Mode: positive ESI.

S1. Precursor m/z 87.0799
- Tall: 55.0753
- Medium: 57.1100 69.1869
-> The ion is C5H11O+. A better scan would help confirm this. Much of the strong signal is not assigned to this ion. It comes off at 12.0 min.

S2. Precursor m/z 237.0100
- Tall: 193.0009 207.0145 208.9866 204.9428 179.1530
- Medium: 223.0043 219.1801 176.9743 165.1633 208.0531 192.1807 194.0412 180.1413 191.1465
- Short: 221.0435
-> Reads as inorganic or metal-containing ion. A better scan would help confirm this. It comes off at 12.0 min.

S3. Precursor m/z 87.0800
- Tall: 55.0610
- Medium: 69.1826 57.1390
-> The ion is C5H11O+. A better scan would help confirm this. Much of the strong signal is not assigned to this ion. It comes off at 12.1 min.

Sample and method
Sample origin: Homo sapiens
Instrument: LTQ Orbitrap Velos (Thermo Scientific)
Material: maternal plasma
Title: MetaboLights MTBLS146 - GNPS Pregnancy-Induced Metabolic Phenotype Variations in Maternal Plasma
